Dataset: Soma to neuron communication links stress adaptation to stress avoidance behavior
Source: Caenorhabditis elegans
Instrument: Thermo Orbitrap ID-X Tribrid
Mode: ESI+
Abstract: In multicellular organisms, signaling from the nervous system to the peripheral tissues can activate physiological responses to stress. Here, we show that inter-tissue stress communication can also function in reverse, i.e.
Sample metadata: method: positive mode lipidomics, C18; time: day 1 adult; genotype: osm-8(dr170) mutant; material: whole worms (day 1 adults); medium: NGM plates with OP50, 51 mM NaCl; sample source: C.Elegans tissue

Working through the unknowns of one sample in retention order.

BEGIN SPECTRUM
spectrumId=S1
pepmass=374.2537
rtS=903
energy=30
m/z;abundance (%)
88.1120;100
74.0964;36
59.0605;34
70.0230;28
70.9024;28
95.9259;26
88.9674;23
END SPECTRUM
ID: Ion formula probably C19H36NO6+. A better scan would help confirm this. Much of the strong signal is not assigned to this ion. The spectrum may be mixed.

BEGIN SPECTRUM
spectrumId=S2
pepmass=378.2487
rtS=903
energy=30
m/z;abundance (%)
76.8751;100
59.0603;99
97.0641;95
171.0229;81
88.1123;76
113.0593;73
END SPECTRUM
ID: Ion formula probably C18H36NO7+. A better scan would help confirm this. The spectrum may be mixed.

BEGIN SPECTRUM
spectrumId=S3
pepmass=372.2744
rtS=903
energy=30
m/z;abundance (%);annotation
88.1121;100;C5H14N+
102.1274;30;C6H16N+
71.9453;26;
62.0014;25;
79.0314;22;
END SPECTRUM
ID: Ion formula probably C20H38NO5+. The spectrum may be mixed.
Structure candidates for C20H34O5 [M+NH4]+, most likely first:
PGD1, CCCCCC(O)C=CC1C(=O)CC(O)C1CCCCCCC(=O)O (0.26)
alprostadil, CCCCCC(O)C=CC1C(O)CC(=O)C1CCCCCCC(=O)O (0.03)
not listed (0.71)

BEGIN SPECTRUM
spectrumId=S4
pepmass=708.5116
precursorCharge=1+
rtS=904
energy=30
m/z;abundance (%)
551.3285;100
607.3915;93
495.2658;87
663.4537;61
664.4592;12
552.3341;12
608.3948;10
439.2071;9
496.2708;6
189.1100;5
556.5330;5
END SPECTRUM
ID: Losses from the precursor: C2H7N to 663.4537. Ranked ion formulas (unconfirmed): C44H71NO4P+ 0.33. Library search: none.

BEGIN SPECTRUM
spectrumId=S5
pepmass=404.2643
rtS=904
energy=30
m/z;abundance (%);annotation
88.1121;100;C5H14N+
338.3916;27;
97.0655;26;C6H9O+
243.8761;23;
241.1102;23;
END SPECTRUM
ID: Ion formula probably C20H38NO7+. A better scan would help confirm this.

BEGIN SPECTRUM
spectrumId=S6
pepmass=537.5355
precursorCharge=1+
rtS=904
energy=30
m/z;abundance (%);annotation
282.2786;100;C18H36NO+
299.3062;48;C18H39N2O+
281.2948;42;C18H37N2+
59.0604;26;C2H7N2+
220.2206;13;
460.3827;12;
278.6938;12;
284.3257;12;
134.8320;11;
169.0857;11;
END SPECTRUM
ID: Tentatively N-[2-(hexadecanoylamino)ethyl]hexadecanamide, CCCCCCCCCCCCCCCC(=O)NCCNC(=O)CCCCCCCCCCCCCCC or a related isomer (C34H68N2O2, [M+H]+). Likely class: Fatty Acyls.
Structure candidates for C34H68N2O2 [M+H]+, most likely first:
N-[2-(hexadecanoylamino)ethyl]hexadecanamide, CCCCCCCCCCCCCCCC(=O)NCCNC(=O)CCCCCCCCCCCCCCC (0.65)
not listed (0.35)

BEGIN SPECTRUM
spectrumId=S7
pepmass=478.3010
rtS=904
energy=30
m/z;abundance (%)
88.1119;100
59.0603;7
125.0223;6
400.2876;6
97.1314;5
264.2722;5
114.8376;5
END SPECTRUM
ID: Fragments with one fitting formula: 88.1119 C5H14N+, 59.0603 C2H7N2+. No confident formula. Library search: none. The spectrum may be mixed.

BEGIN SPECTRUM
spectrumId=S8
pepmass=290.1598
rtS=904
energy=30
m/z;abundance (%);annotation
169.0863;100;C9H13O3+ (C4H11NO3 lost)
127.0756;56;C7H11O2+ (C6H13NO4 lost)
50.9496;30;
END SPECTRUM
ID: Ion formula probably C13H24NO6+.
Structure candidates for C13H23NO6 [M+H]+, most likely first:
diethyl 2-[(2S)-4-methyl-1-nitropentan-2-yl]propanedioate, CCOC(=O)C(C(=O)OCC)C(CC(C)C)C[N+](=O)[O-] (0.26)
not listed (0.74)

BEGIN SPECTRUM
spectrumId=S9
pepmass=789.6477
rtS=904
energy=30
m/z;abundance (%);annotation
184.0732;100;C5H15NO4P+
185.0771;9;
86.0966;4;
146.9821;2;
125.0002;2;
END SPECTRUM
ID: Ion formula probably C44H90N2O7P+. The spectrum may be mixed.

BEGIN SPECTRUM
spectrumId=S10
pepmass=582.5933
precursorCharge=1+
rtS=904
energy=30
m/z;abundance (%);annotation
282.2797;100;C18H36NO+
88.1121;72;C5H14N+
85.8702;47;
77.1057;42;
END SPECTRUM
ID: Tentatively N-[2-(hexadecanoylamino)ethyl]octadecanamide, CCCCCCCCCCCCCCCCCC(=O)NCCNC(=O)CCCCCCCCCCCCCCC or a related isomer (C36H72N2O2, [M+NH4]+). A better scan would help confirm this.
Structure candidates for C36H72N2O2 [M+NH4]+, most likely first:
N-[2-(hexadecanoylamino)ethyl]octadecanamide, CCCCCCCCCCCCCCCCCC(=O)NCCNC(=O)CCCCCCCCCCCCCCC (0.59)
not listed (0.41)

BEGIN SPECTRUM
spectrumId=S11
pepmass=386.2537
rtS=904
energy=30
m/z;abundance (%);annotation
88.1118;100;C5H14N+
102.1273;38;C6H16N+
END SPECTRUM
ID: Ion formula probably C20H36NO6+. A better scan would help confirm this. The spectrum may be mixed.

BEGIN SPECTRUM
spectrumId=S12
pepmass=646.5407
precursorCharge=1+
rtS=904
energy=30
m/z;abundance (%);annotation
327.2880;100;C20H39O3+
267.2120;22;
88.1117;21;
121.1014;20;C9H13+
402.0980;17;
87.0859;16;
END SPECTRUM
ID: Ion formula probably C40H72NO5+.

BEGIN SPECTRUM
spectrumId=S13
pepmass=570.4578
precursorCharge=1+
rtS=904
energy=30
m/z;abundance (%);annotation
89.0595;100;C4H9O2+
133.0858;92;C6H13O3+
371.2266;29;C16H35O9+ (C13H29N lost)
88.1117;29;
201.1204;21;
202.9403;21;
248.1417;19;
299.2899;19;
169.1352;18;
END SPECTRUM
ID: The ion is C29H64NO9+. Likely class: Organooxygen compounds. A better scan would help confirm this.

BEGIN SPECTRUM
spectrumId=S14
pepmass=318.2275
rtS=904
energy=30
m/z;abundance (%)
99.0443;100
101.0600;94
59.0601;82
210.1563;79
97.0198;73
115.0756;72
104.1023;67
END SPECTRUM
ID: Ion formula probably C16H32NO5+. A better scan would help confirm this. Much of the strong signal is not assigned to this ion. The spectrum may be mixed.

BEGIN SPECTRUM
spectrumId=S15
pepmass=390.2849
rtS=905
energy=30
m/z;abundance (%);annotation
149.0231;100;C8H5O3+
88.1121;12;C5H14N+
71.0855;11;C5H11+
57.0699;10;C4H9+
167.0338;8;C8H7O4+
113.0721;3;
END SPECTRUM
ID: Ion formula probably C20H40NO6+. This ion alone may not settle the call. The spectrum may be mixed.

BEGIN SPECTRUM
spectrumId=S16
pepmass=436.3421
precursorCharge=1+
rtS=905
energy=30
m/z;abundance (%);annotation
149.0233;100;C8H5O3+
167.0339;21;C8H7O4+
57.0699;12;C4H9+
71.0858;10;C5H11+
289.3557;8;
210.0934;8;
END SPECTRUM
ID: Likely formula C26H42O4 ([M+NH4]+, ion C26H46NO4+).
Structure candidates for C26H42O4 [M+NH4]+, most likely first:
Dinonyl phthalate, CCCCCCCCCOC(=O)c1ccccc1C(=O)OCCCCCCCCC (0.11)
Octyl decyl phthalate, CCCCCCCCCCOC(=O)c1ccccc1C(=O)OCCCCCCCC (0.05)
1-O-heptyl 2-O-undecyl benzene-1,2-dicarboxylate, CCCCCCCCCCCOC(=O)c1ccccc1C(=O)OCCCCCCC (0.04)
bis(2-ethylheptyl) benzene-1,2-dicarboxylate, CCCCCC(CC)COC(=O)c1ccccc1C(=O)OCC(CC)CCCCC (0.03)
not listed (0.77)

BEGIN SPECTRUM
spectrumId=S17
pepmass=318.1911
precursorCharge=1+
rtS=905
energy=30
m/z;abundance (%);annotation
99.0442;100;C5H7O2+
113.0596;85;C6H9O2+
97.0647;70;C6H9O+
63.0388;48;
53.9671;42;
115.0745;41;C6H11O2+
END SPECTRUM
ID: Likely formula C15H24O6 ([M+NH4]+, ion C15H28NO6+).

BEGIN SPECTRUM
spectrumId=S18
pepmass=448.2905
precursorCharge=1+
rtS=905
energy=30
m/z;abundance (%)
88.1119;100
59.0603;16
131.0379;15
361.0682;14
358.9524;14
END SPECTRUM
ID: Fragments with one fitting formula: 88.1119 C5H14N+, 59.0603 C2H7N2+. No confident formula. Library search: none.

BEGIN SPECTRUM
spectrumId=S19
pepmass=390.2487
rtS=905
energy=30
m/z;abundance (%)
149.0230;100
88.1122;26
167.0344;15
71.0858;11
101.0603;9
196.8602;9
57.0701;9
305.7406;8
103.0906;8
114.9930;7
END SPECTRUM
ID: Fragments with one fitting formula: 88.1122 C5H14N+, 71.0858 C5H11+, 57.0701 C4H9+. No confident formula. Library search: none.

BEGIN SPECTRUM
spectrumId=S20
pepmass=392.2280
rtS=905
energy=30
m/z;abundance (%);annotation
149.0231;100;C8H5O3+
150.0264;39;
88.1115;16;
71.0855;16;C5H11+
167.0342;12;C8H7O4+
57.0699;7;C4H9+
113.0594;5;C6H9O2+
168.0381;5;
278.7057;4;
84.9222;4;
97.0644;3;
END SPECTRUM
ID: Ion formula probably C18H34NO8+. This spectrum alone may not be enough to confirm it. The spectrum may be mixed.

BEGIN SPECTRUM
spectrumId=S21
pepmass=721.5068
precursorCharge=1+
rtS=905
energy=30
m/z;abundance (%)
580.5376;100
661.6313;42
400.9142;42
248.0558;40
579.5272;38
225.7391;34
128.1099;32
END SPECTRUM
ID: Ion formula probably C44H70N2O4P+. This ion alone may not settle the call.

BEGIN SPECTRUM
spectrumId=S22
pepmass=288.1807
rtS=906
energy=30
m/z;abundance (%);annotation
106.0862;100;C4H12NO2+ (C10H14O3 lost)
88.0756;56;C4H10NO+
227.1992;17;
113.9155;14;
END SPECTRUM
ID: Ion formula probably C14H26NO5+. A better scan would help confirm this. The spectrum may be mixed.

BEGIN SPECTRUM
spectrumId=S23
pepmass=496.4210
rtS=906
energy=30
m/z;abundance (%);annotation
89.0596;100;
133.0851;52;
59.0604;47;
103.1112;30;C6H15O+
475.3676;28;
321.9492;28;
END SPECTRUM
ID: Likely formula C26H54O7 ([M+NH4]+, ion C26H58NO7+). A better scan would help confirm this. The spectrum may be mixed.
Structure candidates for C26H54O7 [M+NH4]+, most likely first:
3,6,9,12,15,18-Hexaoxadotriacontan-1-ol, CCCCCCCCCCCCCCOCCOCCOCCOCCOCCOCCO (0.34)
not listed (0.66)

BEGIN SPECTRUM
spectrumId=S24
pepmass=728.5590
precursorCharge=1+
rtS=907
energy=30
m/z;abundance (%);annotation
339.2884;100;C21H39O3+
97.1009;14;C7H13+
355.8459;11;
112.9916;10;
210.7848;10;
238.8754;9;
END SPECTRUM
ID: Ion formula probably C41H79NO7P+. Likely class: Glycerophospholipids.

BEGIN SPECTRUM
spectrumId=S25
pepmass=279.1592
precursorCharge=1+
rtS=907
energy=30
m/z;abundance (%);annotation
149.0230;100;C8H5O3+ (C8H18O lost)
51.0821;7;
END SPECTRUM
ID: The ion is C16H23O4+. A better scan would help confirm this.
Structure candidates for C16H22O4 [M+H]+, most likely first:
Dibutyl phthalate, CCCCOC(=O)c1ccccc1C(=O)OCCCC (0.29)
Diisobutyl phthalate, CC(C)COC(=O)c1ccccc1C(=O)OCC(C)C (0.09)
Octyl hydrogen phthalate, CCCCCCCCOC(=O)c1ccccc1C(=O)O (0.06)
not listed (0.56)

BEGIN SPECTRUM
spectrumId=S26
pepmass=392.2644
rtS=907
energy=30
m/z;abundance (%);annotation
149.0231;100;C8H5O3+
150.0265;39;
88.1119;15;C5H14N+
71.0855;11;C5H11+
167.0341;9;C8H7O4+
57.0699;9;C4H9+
168.0379;6;
113.0597;3;
END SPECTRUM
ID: Ion formula probably C19H38NO7+. This ion alone may not settle the call. The spectrum may be mixed.

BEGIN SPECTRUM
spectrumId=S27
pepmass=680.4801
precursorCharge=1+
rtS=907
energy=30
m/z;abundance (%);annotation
551.3260;100;C34H48O4P+ (C8H19N lost)
495.2656;79;C30H40O4P+ (C12H27N lost)
607.3917;67;C38H56O4P+ (C4H11N lost)
255.8049;23;
88.1124;22;
END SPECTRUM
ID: Ion formula probably C42H67NO4P+.

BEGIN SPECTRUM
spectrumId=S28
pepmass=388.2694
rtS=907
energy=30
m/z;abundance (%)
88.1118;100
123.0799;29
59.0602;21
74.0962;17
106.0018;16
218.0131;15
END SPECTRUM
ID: Ranked ion formulas (unconfirmed): C20H38NO6+ 0.62. Under C20H38NO6+: peaks explained: 123.0799 C8H11O+, 88.1118 C5H14N+, 74.0962 C4H12N+. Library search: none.

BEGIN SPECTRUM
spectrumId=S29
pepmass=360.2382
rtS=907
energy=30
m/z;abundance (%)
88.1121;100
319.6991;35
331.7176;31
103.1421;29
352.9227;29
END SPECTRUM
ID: Ion formula probably C18H34NO6+. This ion alone may not settle the call. Much of the strong signal is not assigned to this ion. The spectrum may be mixed.
